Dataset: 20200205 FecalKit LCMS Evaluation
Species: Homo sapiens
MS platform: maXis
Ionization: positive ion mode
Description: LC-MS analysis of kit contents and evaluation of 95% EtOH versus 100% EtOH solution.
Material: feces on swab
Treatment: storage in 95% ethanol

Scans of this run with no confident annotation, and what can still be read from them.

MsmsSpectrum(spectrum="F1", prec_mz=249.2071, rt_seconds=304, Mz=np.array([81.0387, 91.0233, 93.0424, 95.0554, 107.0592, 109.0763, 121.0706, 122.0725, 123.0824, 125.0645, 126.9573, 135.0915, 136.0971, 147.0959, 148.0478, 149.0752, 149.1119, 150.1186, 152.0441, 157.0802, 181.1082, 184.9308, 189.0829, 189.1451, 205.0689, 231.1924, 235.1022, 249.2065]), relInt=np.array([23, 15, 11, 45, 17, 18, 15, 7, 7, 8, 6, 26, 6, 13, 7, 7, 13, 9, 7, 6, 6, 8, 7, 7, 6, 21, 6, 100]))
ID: Low-mass fragments fit 135.0915 C8H11N2+, 109.0763 C6H9N2+.

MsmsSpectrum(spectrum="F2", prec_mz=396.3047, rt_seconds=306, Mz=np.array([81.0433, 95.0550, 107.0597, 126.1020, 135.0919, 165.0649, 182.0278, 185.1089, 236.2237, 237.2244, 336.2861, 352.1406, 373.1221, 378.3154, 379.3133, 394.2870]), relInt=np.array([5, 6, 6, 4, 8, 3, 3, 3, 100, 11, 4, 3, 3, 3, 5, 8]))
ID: Low-mass fragments fit 135.0919 C8H11N2+, 107.0597 C6H7N2+.

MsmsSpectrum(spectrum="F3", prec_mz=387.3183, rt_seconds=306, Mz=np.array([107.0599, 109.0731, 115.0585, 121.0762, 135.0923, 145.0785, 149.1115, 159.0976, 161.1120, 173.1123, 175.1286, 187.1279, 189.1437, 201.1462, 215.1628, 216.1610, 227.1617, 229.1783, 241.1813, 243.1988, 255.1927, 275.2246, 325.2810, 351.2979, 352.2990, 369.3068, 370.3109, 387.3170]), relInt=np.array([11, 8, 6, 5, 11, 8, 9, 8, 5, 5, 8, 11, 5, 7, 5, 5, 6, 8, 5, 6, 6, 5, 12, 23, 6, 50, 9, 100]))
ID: Precursor loses H2O to 369.3068. Low-mass fragments fit 121.0762 C7H9N2+, 107.0599 C6H7N2+.

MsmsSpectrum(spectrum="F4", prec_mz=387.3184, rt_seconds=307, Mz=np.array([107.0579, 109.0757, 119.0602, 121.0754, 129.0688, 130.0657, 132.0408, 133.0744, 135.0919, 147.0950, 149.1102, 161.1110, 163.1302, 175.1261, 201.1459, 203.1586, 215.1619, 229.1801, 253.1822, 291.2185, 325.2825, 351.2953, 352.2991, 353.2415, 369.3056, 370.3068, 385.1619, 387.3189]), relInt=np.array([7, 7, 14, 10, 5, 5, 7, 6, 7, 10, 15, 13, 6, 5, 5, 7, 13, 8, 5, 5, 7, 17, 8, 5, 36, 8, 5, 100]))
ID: Precursor loses H2O to 369.3056, 2 H2O to 351.2953. Low-mass fragments fit 135.0919 C8H11N2+, 130.0657 C9H8N+, 121.0754 C7H9N2+, 119.0602 C7H7N2+, 109.0757 C6H9N2+.

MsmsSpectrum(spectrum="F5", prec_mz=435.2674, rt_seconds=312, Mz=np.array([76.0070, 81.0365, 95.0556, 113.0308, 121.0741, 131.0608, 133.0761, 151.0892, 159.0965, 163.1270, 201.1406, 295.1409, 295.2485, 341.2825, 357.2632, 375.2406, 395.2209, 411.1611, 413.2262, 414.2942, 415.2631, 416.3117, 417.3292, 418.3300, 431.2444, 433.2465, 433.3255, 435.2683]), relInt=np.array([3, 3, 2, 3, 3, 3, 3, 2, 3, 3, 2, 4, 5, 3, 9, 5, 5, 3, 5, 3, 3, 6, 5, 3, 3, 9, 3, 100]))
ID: Low-mass fragments fit 133.0761 C8H9N2+, 131.0608 C8H7N2+.

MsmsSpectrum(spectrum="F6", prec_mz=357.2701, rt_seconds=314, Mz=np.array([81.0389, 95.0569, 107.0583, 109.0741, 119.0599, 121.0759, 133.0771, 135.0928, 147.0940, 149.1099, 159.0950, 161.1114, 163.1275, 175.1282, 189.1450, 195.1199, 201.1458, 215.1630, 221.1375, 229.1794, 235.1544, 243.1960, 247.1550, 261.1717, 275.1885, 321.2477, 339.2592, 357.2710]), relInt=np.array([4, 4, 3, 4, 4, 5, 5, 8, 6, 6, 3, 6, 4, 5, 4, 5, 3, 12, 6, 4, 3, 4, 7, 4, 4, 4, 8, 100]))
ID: Precursor loses 2 H2O to 321.2477. Low-mass fragments fit 121.0759 C7H9N2+, 119.0599 C7H7N2+.

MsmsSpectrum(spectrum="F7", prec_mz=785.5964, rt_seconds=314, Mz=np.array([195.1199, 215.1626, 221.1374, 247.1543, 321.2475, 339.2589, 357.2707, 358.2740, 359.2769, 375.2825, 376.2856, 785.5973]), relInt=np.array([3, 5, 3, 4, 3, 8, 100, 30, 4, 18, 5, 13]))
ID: Ion formula probably C48H81O8+. Much of the strong signal is not assigned to this ion.

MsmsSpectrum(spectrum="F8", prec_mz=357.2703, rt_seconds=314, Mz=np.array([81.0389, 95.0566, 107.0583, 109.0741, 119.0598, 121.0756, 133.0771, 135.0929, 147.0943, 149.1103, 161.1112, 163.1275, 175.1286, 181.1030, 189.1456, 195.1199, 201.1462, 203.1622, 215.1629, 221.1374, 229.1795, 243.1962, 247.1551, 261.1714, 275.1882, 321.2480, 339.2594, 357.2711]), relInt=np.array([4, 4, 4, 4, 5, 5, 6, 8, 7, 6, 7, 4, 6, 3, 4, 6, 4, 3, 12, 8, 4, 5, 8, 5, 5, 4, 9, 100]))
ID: Precursor loses 2 H2O to 321.2480. Low-mass fragments fit 121.0756 C7H9N2+, 119.0598 C7H7N2+.

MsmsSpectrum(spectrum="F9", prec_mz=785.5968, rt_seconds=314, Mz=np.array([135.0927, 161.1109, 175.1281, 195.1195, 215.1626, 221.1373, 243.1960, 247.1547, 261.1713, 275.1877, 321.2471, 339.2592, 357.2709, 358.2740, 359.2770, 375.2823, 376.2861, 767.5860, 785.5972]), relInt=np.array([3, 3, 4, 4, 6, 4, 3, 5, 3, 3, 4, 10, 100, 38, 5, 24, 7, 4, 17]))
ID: Ion formula probably C48H81O8+. Much of the strong signal is not assigned to this ion.

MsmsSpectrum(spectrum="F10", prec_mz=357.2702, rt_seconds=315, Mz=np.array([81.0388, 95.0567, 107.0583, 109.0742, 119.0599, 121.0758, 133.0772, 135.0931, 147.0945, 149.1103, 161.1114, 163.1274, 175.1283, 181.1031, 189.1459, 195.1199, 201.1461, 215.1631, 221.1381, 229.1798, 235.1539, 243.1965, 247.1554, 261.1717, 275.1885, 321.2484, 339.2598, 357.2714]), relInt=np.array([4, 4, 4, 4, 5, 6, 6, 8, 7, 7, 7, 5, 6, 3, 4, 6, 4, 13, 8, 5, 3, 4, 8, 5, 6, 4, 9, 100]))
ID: Precursor loses 2 H2O to 321.2484. Low-mass fragments fit 121.0758 C7H9N2+, 119.0599 C7H7N2+.

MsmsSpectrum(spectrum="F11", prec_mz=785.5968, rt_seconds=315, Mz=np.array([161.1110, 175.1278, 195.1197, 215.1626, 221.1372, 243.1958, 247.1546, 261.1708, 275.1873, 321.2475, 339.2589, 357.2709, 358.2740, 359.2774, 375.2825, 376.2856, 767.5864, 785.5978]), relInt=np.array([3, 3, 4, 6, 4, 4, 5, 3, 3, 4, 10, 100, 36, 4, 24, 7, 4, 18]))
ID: Ion formula probably C48H81O8+. Much of the strong signal is not assigned to this ion.

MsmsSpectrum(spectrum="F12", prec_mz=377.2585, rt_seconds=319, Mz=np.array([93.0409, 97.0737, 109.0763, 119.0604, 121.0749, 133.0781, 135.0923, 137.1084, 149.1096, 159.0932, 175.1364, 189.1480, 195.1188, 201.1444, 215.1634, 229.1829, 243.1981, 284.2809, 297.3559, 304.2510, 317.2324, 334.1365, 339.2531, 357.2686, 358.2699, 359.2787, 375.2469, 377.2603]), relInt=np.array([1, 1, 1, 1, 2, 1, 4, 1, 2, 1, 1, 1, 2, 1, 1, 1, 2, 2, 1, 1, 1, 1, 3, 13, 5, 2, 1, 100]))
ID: Low-mass fragments fit 119.0604 C7H7N2+, 109.0763 C6H9N2+.

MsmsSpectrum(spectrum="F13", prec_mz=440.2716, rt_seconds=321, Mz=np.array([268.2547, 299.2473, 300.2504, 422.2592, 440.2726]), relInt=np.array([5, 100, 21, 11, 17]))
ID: Precursor loses H2O to 422.2592.

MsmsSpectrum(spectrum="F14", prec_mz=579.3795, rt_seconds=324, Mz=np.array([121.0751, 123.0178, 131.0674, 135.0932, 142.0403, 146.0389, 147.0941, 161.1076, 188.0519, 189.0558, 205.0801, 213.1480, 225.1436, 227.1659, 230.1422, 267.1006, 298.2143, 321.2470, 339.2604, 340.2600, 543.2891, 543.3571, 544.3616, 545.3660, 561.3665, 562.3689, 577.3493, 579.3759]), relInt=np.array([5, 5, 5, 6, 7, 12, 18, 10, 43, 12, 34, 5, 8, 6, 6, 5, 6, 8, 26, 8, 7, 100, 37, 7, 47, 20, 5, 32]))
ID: Precursor loses H2O to 561.3665, 2 H2O to 543.3571. Low-mass fragments fit 161.1076 C10H13N2+.

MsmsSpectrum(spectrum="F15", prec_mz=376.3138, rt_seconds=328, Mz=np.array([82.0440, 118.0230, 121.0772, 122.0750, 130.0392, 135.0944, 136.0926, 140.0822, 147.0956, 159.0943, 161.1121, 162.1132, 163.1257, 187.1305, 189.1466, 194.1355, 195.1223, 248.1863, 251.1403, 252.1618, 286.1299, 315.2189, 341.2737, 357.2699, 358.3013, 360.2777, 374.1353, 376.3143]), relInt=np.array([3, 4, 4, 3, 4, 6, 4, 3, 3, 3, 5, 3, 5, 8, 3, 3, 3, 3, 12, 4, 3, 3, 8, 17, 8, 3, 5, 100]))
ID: Precursor loses H2O to 358.3013, H2O + NH3 to 341.2737. Low-mass fragments fit 162.1132 C7H16NO3+, 130.0392 C7H4N3+.

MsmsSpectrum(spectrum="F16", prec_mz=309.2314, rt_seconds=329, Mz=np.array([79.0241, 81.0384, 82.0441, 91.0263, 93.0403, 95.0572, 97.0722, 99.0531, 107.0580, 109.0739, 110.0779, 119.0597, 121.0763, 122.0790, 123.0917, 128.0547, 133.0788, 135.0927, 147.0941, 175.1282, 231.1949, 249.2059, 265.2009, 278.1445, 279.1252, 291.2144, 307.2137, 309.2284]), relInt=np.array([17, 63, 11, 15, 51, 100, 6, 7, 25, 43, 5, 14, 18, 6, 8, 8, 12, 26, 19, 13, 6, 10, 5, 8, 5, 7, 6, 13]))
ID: Low-mass fragments fit 123.0917 C7H11N2+, 121.0763 C7H9N2+, 119.0597 C7H7N2+.

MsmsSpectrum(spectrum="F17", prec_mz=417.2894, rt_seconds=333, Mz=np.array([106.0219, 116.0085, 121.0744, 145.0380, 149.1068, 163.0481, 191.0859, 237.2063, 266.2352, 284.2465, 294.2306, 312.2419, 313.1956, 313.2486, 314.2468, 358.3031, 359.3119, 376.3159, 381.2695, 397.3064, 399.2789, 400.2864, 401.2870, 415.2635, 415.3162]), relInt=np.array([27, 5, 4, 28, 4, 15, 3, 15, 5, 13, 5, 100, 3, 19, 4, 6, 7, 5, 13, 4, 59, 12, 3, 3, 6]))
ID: Formula candidates: C21H42N2O4P+, score 0.55; C26H38N2NaO+, score 0.09. The first would be C21H41N2O4P as [M+H]+. If C21H42N2O4P+: peaks explained: 399.2789 C21H40N2O3P+, 149.1068 C9H13N2+.

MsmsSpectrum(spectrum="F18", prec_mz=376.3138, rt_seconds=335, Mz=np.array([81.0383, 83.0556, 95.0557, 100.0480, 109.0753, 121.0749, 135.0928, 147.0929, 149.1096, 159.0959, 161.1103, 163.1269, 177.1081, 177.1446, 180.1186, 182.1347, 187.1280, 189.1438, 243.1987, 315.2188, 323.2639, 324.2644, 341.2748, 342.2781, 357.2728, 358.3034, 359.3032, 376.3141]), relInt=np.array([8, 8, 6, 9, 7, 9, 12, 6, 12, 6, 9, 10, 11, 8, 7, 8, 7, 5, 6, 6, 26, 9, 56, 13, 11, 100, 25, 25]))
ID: Precursor loses H2O + NH3 to 341.2748. Low-mass fragments fit 109.0753 C6H9N2+.

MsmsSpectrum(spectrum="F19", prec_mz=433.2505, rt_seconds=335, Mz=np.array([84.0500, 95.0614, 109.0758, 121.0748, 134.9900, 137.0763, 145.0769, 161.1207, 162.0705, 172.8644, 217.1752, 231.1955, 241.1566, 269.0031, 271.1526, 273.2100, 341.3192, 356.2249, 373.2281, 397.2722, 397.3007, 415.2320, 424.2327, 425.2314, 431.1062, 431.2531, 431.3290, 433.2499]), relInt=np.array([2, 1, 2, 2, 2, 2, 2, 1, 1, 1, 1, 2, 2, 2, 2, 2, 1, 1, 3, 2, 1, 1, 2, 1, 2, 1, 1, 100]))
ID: Ion formula probably C27H33N2O3+.
